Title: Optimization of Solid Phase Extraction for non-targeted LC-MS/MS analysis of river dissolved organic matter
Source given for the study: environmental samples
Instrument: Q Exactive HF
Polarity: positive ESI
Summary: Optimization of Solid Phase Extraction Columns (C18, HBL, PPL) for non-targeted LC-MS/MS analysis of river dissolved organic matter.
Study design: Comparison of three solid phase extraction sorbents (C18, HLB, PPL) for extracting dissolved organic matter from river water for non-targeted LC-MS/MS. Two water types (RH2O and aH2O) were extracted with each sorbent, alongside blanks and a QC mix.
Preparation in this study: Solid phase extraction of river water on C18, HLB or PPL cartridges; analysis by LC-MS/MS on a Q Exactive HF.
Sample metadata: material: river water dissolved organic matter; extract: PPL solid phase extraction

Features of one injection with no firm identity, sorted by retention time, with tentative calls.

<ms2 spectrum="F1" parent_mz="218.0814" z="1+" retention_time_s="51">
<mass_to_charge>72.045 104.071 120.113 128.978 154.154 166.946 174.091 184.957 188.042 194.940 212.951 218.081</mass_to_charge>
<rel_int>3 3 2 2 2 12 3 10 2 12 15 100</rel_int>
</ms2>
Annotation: Mass differences fit CO2 to 174.091. Fragments with one fitting formula: 72.045 C3H6NO+.

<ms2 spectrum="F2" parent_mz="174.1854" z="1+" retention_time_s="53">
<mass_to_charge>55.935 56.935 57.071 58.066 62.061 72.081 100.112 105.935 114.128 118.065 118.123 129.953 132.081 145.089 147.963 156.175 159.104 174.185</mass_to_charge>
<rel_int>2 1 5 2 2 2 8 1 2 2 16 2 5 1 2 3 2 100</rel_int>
<ann>"" "" "C4H9+ (*CCCC)" "C3H8N+" "C2H8NO+" "C4H10N+" "C6H14N+ loss of C4H10O" "" "C7H16N+ loss of C3H8O" "" "C6H16NO+ (*N(CCO)CCCC)" "" "" "" "" "C10H22N+ loss of H2O" "" "C10H24NO+ precursor"</ann>
</ms2>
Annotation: Likely 2-(dibutylamino)ethanol, CCCCN(CCO)CCCC (C10H23NO, [M+H]+). Class: Organonitrogen compounds. (p = 0.79).
Possible structures for C10H23NO [M+H]+ (probability): 2-(dibutylamino)ethanol, CCCCN(CCO)CCCC 79%; not listed 21%

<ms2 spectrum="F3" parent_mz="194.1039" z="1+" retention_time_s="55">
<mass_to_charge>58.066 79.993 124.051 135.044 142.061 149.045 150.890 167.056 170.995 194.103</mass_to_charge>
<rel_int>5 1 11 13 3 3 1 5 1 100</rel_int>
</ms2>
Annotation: Ion C8H12N5O+, likely [M+H]+ of C8H11N5O; structure open.

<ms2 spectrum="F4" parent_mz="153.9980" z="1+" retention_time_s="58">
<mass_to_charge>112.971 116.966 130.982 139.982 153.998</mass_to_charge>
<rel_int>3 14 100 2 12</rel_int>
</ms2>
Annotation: Reads as inorganic or metal-containing ion. (p = 0.80)

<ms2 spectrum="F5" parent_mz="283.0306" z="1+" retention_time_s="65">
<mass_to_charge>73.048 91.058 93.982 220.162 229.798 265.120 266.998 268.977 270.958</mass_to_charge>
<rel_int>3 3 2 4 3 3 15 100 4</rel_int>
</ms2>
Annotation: Reads as inorganic or metal-containing ion. (p = 0.80)

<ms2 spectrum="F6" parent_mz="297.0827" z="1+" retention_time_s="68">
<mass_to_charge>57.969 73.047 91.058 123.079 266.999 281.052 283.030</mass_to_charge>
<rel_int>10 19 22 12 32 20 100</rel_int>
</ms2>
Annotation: Reads as iron adduct ion (FeC10H25O4S+). (p = 0.68)

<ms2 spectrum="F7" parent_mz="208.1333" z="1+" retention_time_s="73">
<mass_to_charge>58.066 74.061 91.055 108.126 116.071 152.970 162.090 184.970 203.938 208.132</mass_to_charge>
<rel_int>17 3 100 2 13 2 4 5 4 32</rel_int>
<ann>"C3H8N+" "" "C7H7+" "" "C5H10NO2+ loss of C7H8" "" "" "" "" "C12H18NO2+ precursor"</ann>
</ms2>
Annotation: Ion C12H18NO2+, likely [M]+ of C12H18NO2; structure open. (p = 0.77).
Possible structures for C12H18NO2 [M]+ (probability): CC(=O)OC[N+](C)(C)Cc1ccccc1 (in silico) 18%; not listed 82%

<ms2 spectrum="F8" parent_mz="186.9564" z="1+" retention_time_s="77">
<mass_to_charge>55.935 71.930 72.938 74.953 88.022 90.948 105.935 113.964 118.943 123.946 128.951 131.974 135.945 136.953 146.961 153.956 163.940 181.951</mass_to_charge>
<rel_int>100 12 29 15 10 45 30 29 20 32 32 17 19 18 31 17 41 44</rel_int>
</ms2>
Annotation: Reads as inorganic or metal-containing ion. (p = 0.80)

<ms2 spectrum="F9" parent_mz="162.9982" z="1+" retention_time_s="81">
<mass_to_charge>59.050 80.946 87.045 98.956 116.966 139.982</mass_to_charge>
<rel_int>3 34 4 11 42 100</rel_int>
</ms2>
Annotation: Reads as inorganic or metal-containing ion. (p = 0.80)

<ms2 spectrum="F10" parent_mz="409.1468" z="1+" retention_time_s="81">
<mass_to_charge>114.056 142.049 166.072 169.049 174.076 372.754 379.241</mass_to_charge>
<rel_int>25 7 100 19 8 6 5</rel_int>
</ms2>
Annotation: Fragments with one fitting formula: 174.076 C7H12NO4+, 166.072 C6H8N5O+, 114.056 C5H8NO2+.

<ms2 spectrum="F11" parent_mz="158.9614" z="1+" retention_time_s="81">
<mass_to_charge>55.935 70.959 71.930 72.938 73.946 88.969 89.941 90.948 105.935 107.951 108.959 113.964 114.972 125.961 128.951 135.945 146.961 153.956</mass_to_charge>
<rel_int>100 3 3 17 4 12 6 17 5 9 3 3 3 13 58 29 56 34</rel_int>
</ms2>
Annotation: Reads as inorganic or metal-containing ion. (p = 0.80)

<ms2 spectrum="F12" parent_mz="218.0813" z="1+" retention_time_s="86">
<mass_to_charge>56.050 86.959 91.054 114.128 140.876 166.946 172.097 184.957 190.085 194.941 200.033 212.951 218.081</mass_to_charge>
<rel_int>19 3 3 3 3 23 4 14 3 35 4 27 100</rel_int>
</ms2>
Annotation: Tentative composition C12H12NO3+. Another ion of the same compound would help confirm this.

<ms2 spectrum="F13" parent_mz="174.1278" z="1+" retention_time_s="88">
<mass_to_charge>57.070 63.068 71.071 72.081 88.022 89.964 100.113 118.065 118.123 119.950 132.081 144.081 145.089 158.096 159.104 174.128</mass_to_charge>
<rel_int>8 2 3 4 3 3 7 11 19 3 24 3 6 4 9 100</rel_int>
<ann>"C4H9+" "" "" "C4H10N+" "" "" "" "C8H8N+ loss of C4H8" "" "" "C9H10N+ loss of C3H6" "C10H10N+ loss of C2H6" "C10H11N+•" "C11H12N+ loss of CH4" "C11H13N+•" "C12H16N+ precursor"</ann>
</ms2>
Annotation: Tentatively 2,2,4-Trimethyl-1,2-dihydroquinoline, CC1=CC(C)(C)Nc2ccccc21 (C12H15N, [M+H]+). (p = 0.57).
Possible structures for C12H15N [M+H]+ (probability): 2,2,4-Trimethyl-1,2-dihydroquinoline, CC1=CC(C)(C)Nc2ccccc21 57%; 3-(2-methylpropyl)-1H-indole, CC(C)Cc1c[nH]c2ccccc12 7%; 3-butyl-1H-indole, CCCCc1c[nH]c2ccccc12 4%; not listed 32%

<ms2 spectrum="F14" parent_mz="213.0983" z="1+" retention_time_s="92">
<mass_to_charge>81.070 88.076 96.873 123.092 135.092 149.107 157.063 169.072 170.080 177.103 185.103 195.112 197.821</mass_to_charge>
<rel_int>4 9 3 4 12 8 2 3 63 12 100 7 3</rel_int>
<ann>"" "C4H10NO+" "" "" "" "" "" "" "C6H10N4O2+•" "" "C7H13N4O2+ loss of CO" "" ""</ann>
</ms2>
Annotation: Tentatively CN(C=O)c1c(N)n(C)c(=O)n(C)c1=O (C8H12N4O3, [M+H]+). Class: Diazines. (p = 0.70).
Possible structures for C8H12N4O3 [M+H]+ (probability): CN(C=O)c1c(N)n(C)c(=O)n(C)c1=O 70%; not listed 30%

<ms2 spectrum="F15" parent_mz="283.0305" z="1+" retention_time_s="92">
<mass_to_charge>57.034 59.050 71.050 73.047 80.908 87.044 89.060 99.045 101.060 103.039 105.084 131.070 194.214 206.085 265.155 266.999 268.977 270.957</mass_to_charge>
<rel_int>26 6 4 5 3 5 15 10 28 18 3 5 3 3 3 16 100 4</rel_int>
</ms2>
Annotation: Reads as inorganic or metal-containing ion. This scan alone may not settle the call. (p = 0.78)

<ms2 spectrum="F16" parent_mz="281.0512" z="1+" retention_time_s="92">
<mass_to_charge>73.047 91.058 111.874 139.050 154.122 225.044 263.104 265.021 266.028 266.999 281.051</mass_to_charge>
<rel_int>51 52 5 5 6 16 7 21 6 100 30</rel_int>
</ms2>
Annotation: Reads as siloxane background ion. (p = 0.95)

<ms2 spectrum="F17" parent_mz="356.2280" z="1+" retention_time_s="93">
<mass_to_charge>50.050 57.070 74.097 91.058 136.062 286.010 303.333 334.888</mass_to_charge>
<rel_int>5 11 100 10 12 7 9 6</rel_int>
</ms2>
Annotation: Fragments with one fitting formula: 136.062 C5H6N5+, 57.070 C4H9+.

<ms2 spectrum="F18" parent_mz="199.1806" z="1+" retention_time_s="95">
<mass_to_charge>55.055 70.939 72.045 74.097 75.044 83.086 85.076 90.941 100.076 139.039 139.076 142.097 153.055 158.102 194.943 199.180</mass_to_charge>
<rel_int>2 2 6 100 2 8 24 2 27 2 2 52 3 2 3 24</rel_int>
<ann>"" "" "C3H6NO+" "C4H12N+" "" "C6H11+" "C4H9N2+" "" "C5H10NO+ loss of C6H13N" "" "" "" "" "" "" "C11H23N2O+ precursor"</ann>
</ms2>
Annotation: Ion C11H23N2O+, likely [M+H]+ of C11H22N2O; structure open. Class: Organic carbonic acids and derivatives. (p = 0.76).
Possible structures for C11H22N2O [M+H]+ (probability): 3-cyclohexyl-1,1-diethylurea, CCN(CC)C(=O)NC1CCCCC1 48%; not listed 52%

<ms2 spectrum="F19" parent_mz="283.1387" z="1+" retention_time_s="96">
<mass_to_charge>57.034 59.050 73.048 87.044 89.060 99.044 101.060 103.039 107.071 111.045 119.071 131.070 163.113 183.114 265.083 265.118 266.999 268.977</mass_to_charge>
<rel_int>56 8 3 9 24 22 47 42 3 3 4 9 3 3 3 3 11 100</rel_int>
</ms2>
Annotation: Fragments with one fitting formula: 131.070 C6H11O3+, 103.039 C4H7O3+, 101.060 C5H9O2+, 89.060 C4H9O2+, 87.044 C4H7O2+. Possible markers: 89.060 (polyethylene glycol unit).

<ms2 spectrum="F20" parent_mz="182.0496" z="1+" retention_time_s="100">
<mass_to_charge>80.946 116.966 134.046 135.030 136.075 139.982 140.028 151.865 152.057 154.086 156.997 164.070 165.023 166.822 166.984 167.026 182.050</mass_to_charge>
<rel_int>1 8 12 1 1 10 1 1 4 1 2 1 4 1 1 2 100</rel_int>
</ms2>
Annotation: Tentatively 6-Methylthioguanine, CSc1nc(N)nc2[nH]cnc12 (C6H7N5S, [M+H]+).

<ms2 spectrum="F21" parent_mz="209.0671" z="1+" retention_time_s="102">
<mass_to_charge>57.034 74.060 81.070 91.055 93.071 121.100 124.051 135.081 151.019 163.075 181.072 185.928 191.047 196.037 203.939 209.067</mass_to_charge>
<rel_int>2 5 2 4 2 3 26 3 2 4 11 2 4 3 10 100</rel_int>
<ann>"C3H5O+" "" "C6H9+" "" "" "" "C5H6N3O+ loss of C3H3NO2" "" "" "" "C7H9N4O2+ loss of CO" "" "" "" "" "C8H9N4O3+ precursor"</ann>
</ms2>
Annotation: Tentative composition C8H9N4O3+. (p = 0.51)

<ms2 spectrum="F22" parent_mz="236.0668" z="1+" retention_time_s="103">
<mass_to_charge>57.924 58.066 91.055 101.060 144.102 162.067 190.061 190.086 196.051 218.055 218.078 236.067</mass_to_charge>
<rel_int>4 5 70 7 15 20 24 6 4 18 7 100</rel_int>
<ann>"" "" "C7H7+" "" "" "C8H8N3O+ loss of C2H2O3" "C9H8N3O2+ loss of CH2O2" "" "" "C10H8N3O3+ loss of H2O" "" "C10H10N3O4+ precursor"</ann>
</ms2>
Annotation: Tentative composition C10H10N3O4+. (p = 0.80)

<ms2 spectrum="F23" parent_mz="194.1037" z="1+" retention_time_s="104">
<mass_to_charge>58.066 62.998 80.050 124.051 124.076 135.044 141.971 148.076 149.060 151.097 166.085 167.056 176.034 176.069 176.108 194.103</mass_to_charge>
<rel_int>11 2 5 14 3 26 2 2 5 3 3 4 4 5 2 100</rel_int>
<ann>"C3H8N+" "" "C5H6N+" "C5H6N3O+ loss of C3H6N2" "" "" "" "" "" "C7H11N4+ loss of HNCO" "C7H10N4O+•" "" "" "C8H8N4O+•" "" "C8H12N5O+ precursor"</ann>
</ms2>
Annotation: The ion is C8H12N5O+. This scan alone may not settle the call. (p = 0.94)

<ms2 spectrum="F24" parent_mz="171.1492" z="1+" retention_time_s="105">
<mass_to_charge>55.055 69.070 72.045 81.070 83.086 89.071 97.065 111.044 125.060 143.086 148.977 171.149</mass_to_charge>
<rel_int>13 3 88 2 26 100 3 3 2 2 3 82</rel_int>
<ann>"C4H7+" "" "C3H6NO+ loss of C6H13N" "" "C6H11+ loss of C3H8N2O" "C3H9N2O+ loss of C6H10" "" "" "" "" "" "C9H19N2O+ precursor"</ann>
</ms2>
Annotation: Ion C9H19N2O+, likely [M+H]+ of C9H18N2O; structure open. (p = 0.90).
Possible structures for C9H18N2O [M+H]+ (probability): 3-Cyclohexyl-1,1-dimethylurea, CN(C)C(=O)NC1CCCCC1 24%; not listed 76%

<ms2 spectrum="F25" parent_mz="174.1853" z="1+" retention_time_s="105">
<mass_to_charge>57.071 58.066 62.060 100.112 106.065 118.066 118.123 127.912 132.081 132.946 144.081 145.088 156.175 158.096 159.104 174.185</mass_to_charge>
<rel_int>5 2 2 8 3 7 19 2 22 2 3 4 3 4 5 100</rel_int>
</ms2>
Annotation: Ion C10H24NO+, likely [M+H]+ of C10H23NO; structure open.
